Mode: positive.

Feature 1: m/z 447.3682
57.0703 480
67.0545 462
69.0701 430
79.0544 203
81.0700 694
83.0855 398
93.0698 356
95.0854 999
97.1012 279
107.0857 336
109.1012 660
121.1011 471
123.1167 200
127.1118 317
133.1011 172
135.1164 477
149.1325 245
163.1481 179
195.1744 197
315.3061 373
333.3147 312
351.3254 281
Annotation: Ranked ion formulas (unconfirmed): C25H51O6+ (score 0.75, explains 100%). Top candidate: [M+H]+ of C25H50O6. Assuming C25H51O6+: peaks explained: 351.3254 C23H43O2+, 333.3147 C23H41O+, 315.3061 C23H39+, 195.1744 C13H23O+, 163.1481 C12H19+, 149.1325 C11H17+, 135.1164 C10H15+, 133.1011 C10H13+, 127.1118 C8H15O+, 123.1167 C9H15+, 121.1011 C9H13+, 109.1012 C8H13+, 107.0857 C8H11+, 97.1012 C7H13+, 95.0854 C7H11+, 93.0698 C7H9+, 83.0855 C6H11+, 81.0700 C6H9+, 79.0544 C6H7+, 69.0701 C5H9+, 67.0545 C5H7+, 57.0703 C4H9+. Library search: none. Observed at 4.3 min.

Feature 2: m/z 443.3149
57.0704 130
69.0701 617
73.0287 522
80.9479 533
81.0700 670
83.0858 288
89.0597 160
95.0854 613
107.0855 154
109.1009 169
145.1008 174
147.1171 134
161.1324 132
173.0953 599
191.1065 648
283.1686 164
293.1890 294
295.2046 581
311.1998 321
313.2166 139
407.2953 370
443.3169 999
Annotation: C28H43O4+; most likely C28H42O4 as [M+H]+. No structure assigned. Observed at 4.3 min.
Assigned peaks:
- 57.0704 C4H9+
- 69.0701 C5H9+
- 73.0287 C3H5O2+
- 81.0700 C6H9+
- 83.0858 C6H11+
- 95.0854 C7H11+
- 107.0855 C8H11+
- 109.1009 C8H13+
- 145.1008 C11H13+
- 147.1171 C11H15+
- 161.1324 C12H17+
- 173.0953 C12H13O+
- 191.1065 C12H15O2+
- 283.1686 C19H23O2+
- 295.2046 C21H27O+
- 311.1998 C21H27O2+
- 313.2166 C21H29O2+
- 407.2953 C28H39O2+
- 443.3169 precursor
Possible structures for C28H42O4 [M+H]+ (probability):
- CC(C)C(C)C(O)C(O)C(C)C1CCC2C3=C(CCC21C)C1(C)CCC(=O)CC1=CC3=O (in silico) (0.16)
- CC(C)C(C)C1OC1C(C)C1CCC2C34C=CC5(CC(O)CCC5(C)C3=CCC12C)OO4 (0.10)
- none of these (0.74)

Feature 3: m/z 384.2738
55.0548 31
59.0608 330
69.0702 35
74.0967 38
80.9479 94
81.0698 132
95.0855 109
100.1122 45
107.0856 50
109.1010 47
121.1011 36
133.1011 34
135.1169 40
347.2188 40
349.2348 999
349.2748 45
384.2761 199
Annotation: Best ion formula, uncertain: C21H38NO5+. Observed at 4.3 min.

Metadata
Source given for the study: environmental samples
Instrument: Q Exactive
Preparation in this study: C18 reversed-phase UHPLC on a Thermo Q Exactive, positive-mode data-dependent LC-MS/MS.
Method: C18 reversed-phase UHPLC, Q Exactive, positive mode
Dataset: EMP 500 Metabolomics
Accession: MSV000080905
